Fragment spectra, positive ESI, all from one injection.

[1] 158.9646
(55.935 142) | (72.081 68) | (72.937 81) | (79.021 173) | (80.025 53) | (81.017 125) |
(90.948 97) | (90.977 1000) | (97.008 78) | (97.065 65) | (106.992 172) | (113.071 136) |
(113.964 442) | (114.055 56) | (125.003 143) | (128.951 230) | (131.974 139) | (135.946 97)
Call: Likely inorganic or metal-containing ion. This scan alone may not settle the call. Confidence 0.78. Retention 14 s.

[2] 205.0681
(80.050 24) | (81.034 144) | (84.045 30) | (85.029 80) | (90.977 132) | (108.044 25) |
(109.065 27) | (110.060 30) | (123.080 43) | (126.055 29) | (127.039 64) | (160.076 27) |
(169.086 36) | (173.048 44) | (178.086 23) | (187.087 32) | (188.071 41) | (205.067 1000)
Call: [M+Na]+ of C6H14O6; a weak lead is Mannitol, OCC(O)C(O)C(O)C(O)CO or something close to it. Retention 15 s.

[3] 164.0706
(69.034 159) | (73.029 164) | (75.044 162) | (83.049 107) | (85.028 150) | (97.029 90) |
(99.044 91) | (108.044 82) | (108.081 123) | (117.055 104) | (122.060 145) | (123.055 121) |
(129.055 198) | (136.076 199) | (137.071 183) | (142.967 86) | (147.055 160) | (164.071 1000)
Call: C9H10NO2+; most likely C9H9NO2 as [M+H]+. No structure assigned. Confidence 0.83. Retention 26 s.
Annotated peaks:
69.034: C4H5O+ (C5H5NO lost)
73.029: C3H5O2+ (C6H5N lost)
75.044: C3H7O2+ (C6H3N lost)
83.049: C5H7O+ (C4H3NO lost)
85.028: C4H5O2+ (C5H5N lost)
97.029: C5H5O2+ (C4H5N lost)
99.044: C5H7O2+ (C4H3N lost)
108.044: C6H6NO+ (C3H4O lost)
108.081: C7H10N+ (C2O2 lost)
122.060: C7H8NO+ (C2H2O lost)
136.076: C8H10NO+ (CO lost)
164.071: C9H10NO2+ precursor
Ranked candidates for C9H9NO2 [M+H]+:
0.04 3-hydroxy-5-methyl-5,6-dihydrocyclopenta[b]pyridin-7-one, CC1CC(=O)c2ncc(O)cc21
0.04 4-Acetamidobenzaldehyde, CC(=O)Nc1ccc(C=O)cc1
0.04 1,6,7,8-tetrahydroquinoline-2,5-dione, O=C1CCCc2[nH]c(=O)ccc21
0.88 not listed

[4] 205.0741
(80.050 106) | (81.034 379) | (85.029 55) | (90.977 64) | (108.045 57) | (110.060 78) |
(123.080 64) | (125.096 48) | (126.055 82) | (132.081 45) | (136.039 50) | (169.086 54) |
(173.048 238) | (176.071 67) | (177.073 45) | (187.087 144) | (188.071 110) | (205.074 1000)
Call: Precursor loses CH4O to 173.048. By mass alone: 132.081 C9H10N+, 126.055 C6H8NO2+, 125.096 C8H13O+, 123.080 C8H11O+, 110.060 C6H8NO+, 108.045 C6H6NO+, 85.029 C4H5O2+, 81.034 C5H5O+, 80.050 C5H6N+. Retention 38 s.

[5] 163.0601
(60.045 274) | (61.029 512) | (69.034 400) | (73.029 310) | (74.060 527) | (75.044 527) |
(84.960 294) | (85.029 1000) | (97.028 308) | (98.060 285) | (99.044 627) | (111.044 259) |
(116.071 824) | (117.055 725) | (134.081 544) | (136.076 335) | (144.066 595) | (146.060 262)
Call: Precursor loses CH2O2 to 117.055, CH2O2 + H2O to 99.044. By mass alone: 117.055 C5H9O3+, 111.044 C6H7O2+, 99.044 C5H7O2+, 98.060 C5H8NO+, 97.028 C5H5O2+, 85.029 C4H5O2+, 75.044 C3H7O2+, 73.029 C3H5O2+, 69.034 C4H5O+, 61.029 C2H5O2+, 60.045 C2H6NO+. Retention 69 s.

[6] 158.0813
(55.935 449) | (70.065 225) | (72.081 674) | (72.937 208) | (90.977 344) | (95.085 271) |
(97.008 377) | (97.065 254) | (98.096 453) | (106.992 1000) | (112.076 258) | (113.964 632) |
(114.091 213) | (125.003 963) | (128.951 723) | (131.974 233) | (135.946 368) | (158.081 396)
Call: Ion formula probably C7H12NO3+. Much of the strong signal is not assigned to this ion. Retention 168 s.

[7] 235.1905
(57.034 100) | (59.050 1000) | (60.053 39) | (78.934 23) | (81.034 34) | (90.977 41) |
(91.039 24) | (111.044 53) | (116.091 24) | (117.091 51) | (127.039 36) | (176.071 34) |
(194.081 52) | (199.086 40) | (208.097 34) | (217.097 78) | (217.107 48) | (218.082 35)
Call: C12H27O4+; most likely C12H26O4 as [M+H]+. No structure assigned. Class: Organooxygen compounds. Confidence 0.82. Retention 201 s.
Annotated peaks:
57.034: C3H5O+ (C9H22O3 lost)
59.050: C3H7O+ (C9H20O3 lost)
117.091: C6H13O2+ (C6H14O2 lost)

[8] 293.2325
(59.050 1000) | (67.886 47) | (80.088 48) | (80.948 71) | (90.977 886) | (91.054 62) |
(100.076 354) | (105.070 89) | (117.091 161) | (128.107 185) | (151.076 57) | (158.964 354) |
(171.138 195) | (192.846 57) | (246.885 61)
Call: Ion formula probably C15H33O5+. Much of the strong signal is not assigned to this ion. Retention 225 s.

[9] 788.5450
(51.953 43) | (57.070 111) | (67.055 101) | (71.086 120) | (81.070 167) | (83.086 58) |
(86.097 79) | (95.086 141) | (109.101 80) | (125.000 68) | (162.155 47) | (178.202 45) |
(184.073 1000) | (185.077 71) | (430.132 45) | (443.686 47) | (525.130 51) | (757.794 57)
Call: Likely the lipid PS 36:2 (C42H78NO10P, [M+H]+). Confidence 0.83. Retention 270 s.
Annotated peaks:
57.070: C4H9+
67.055: C5H7+
71.086: C5H11+
81.070: C6H9+
83.086: C6H11+
86.097: C5H12N+
95.086: C7H11+
109.101: C8H13+
125.000: C2H6O4P+
184.073: C5H15NO4P+

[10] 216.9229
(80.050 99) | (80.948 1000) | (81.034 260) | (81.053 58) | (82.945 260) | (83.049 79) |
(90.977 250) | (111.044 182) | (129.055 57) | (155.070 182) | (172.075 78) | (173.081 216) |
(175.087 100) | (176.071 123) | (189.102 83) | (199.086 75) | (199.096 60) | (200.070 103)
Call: Probably not a sample metabolite as such: salt cluster ion, C2H2O4ClNa4+. Confidence 0.97. Retention 281 s.

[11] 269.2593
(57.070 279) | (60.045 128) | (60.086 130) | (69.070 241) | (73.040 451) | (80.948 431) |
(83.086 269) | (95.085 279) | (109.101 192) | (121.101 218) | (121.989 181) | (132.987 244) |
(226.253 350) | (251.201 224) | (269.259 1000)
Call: Ion formula probably C16H33N2O+. This scan alone may not settle the call. Confidence 0.74. Retention 287 s.
Annotated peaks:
57.070: C4H9+
60.045: C2H6NO+
69.070: C5H9+
73.040: C2H5N2O+ (C14H28 lost)
83.086: C6H11+ (C10H22N2O lost)
95.085: C7H11+ (C9H22N2O lost)
109.101: C8H13+ (C8H20N2O lost)
121.101: C9H13+ (C7H20N2O lost)
226.253: C15H32N+ (HNCO lost)
269.259: C16H33N2O+ precursor

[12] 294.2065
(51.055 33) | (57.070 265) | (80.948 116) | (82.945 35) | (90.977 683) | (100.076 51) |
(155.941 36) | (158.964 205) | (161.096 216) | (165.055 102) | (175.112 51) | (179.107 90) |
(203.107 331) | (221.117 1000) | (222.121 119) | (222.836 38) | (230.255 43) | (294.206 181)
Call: Ion formula probably C17H28NO3+. This ion alone may not settle the call. Confidence 0.77. Retention 318 s.
Annotated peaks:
57.070: C4H9+
161.096: C11H13O+ (C6H15NO2 lost)
165.055: C9H9O3+ (C8H19N lost)
175.112: C12H15O+ (C5H13NO2 lost)
179.107: C11H15O2+ (C6H13NO lost)
221.117: C13H17O3+ (C4H11N lost)
294.206: C17H28NO3+ precursor

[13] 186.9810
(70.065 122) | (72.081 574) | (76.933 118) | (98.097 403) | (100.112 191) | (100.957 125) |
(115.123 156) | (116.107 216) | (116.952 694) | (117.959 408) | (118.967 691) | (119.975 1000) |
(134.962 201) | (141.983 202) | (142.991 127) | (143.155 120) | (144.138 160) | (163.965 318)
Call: Likely inorganic or metal-containing ion. This scan alone may not settle the call. Confidence 0.78. Retention 357 s.

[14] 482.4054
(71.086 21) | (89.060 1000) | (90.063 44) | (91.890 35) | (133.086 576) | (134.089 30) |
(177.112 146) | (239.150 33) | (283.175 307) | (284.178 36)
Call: C25H56NO7+; most likely C25H52O7 as [M+NH4]+. No structure assigned. Class: Organooxygen compounds. Confidence 0.88. Retention 359 s.
Annotated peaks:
283.175: C12H27O7+ (C13H29N lost)
Ranked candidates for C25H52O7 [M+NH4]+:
0.27 CCCCCCCCCCCCCOCCOCCOCCOCCOCCOCCO
0.08 CCCCCCCCCCCC(C)OCCOCCOCCOCCOCCOCCO (in silico)
0.65 not listed

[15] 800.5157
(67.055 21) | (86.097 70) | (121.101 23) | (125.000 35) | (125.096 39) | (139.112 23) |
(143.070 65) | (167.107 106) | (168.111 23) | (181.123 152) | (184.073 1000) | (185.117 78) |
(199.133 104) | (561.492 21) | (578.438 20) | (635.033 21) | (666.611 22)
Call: By mass alone: 167.107 C10H15O2+, 143.070 C7H11O3+, 86.097 C5H12N+. Retention 366 s.

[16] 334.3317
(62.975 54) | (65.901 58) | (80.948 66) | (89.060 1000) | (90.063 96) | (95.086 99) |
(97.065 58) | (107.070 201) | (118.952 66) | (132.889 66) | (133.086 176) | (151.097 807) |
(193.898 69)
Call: [M+NH4]+ of C19H40O3; a weak lead is 2-(2-pentadecoxyethoxy)ethanol, CCCCCCCCCCCCCCCOCCOCCO or something close to it. Confidence 0.52. Retention 368 s.
Annotated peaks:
95.086: C7H11+
97.065: C6H9O+
107.070: C4H11O3+
Ranked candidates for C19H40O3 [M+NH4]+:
0.52 2-(2-pentadecoxyethoxy)ethanol, CCCCCCCCCCCCCCCOCCOCCO
0.48 not listed

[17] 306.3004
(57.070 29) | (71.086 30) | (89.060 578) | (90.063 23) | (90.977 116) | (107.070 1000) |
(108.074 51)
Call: [M+NH4]+ of C17H36O3; a weak lead is 2-(2-tridecoxyethoxy)ethanol, CCCCCCCCCCCCCOCCOCCO or something close to it. Confidence 0.65. Retention 368 s.
Annotated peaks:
107.070: C4H11O3+ (C13H29N lost)
Ranked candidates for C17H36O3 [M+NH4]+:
0.65 2-(2-tridecoxyethoxy)ethanol, CCCCCCCCCCCCCOCCOCCO
0.35 not listed

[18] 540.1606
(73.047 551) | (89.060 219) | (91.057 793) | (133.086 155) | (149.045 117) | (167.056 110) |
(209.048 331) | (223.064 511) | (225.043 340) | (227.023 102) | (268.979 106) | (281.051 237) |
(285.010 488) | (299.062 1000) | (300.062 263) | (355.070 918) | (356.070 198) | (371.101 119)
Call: By mass alone: 133.086 C6H13O3+, 89.060 C4H9O2+. Retention 398 s.

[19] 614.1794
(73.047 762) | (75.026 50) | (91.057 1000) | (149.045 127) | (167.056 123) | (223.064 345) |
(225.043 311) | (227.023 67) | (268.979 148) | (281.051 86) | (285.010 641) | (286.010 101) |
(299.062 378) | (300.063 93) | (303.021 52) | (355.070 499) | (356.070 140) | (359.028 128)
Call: Likely siloxane background ion. Confidence 0.95. Retention 424 s.

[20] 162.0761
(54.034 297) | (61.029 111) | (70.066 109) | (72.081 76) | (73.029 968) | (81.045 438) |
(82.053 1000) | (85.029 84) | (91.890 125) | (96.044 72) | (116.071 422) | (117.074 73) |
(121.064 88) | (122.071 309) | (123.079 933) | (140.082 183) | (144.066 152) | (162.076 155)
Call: The ion is C6H12NO4+. Much of the strong signal is not assigned to this ion. Retention 427 s.

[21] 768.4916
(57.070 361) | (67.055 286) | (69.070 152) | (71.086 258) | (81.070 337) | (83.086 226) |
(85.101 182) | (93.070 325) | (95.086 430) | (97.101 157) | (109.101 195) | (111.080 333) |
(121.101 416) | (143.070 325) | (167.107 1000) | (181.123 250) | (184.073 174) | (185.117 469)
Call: [M+NH4]+ of C41H66O12, probably Monactin, CCC1CC2CCC(O2)C(C)C(=O)OC(C)CC2CCC(O2)C(C)C(=O)OC(C)CC2CCC(O2)C(C)C(=O)OC(C)CC2CCC(O2)C(C)C(=O)O1. This scan alone may not settle the call. Confidence 0.73. Retention 427 s.
Annotated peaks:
57.070: C4H9+
67.055: C5H7+
69.070: C5H9+
71.086: C5H11+
81.070: C6H9+
83.086: C6H11+
85.101: C6H13+
93.070: C7H9+
95.086: C7H11+
97.101: C7H13+
109.101: C8H13+
111.080: C7H11O+
121.101: C9H13+
143.070: C7H11O3+
167.107: C10H15O2+
181.123: C11H17O2+
184.073: C9H12O4+•
185.117: C10H17O3+
Ranked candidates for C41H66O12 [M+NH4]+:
0.73 Monactin, CCC1CC2CCC(O2)C(C)C(=O)OC(C)CC2CCC(O2)C(C)C(=O)OC(C)CC2CCC(O2)C(C)C(=O)OC(C)CC2CCC(O2)C(C)C(=O)O1
0.27 not listed

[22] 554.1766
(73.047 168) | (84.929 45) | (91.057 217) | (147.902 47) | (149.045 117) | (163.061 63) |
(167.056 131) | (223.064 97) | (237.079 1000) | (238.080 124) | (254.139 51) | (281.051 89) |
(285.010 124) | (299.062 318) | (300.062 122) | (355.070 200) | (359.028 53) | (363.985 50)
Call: Likely siloxane background ion. Confidence 0.95. Retention 434 s.

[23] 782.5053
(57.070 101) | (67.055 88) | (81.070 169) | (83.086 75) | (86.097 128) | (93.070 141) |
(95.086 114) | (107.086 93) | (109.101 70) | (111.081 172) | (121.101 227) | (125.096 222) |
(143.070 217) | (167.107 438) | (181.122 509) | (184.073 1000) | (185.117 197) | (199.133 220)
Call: By mass alone: 167.107 C10H15O2+, 143.070 C7H11O3+, 125.096 C8H13O+, 121.101 C9H13+, 111.081 C7H11O+, 109.101 C8H13+, 107.086 C8H11+, 95.086 C7H11+, 93.070 C7H9+, 86.097 C5H12N+, 83.086 C6H11+, 81.070 C6H9+, 67.055 C5H7+, 57.070 C4H9+. Retention 438 s.

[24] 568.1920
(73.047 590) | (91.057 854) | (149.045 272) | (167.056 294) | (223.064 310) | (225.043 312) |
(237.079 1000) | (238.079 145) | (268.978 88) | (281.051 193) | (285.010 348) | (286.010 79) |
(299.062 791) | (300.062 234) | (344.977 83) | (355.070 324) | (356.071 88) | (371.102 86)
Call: By mass alone: 149.045 C5H9O5+. Retention 439 s.

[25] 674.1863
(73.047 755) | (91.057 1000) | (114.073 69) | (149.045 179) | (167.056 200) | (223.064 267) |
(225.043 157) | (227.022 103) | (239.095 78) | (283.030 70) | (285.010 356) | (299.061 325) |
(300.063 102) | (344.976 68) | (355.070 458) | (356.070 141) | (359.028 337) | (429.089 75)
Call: Likely siloxane background ion. Confidence 0.95. Retention 439 s.

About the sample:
Acquired on: Q Exactive
Sample: method: solvent blank; run type: blank
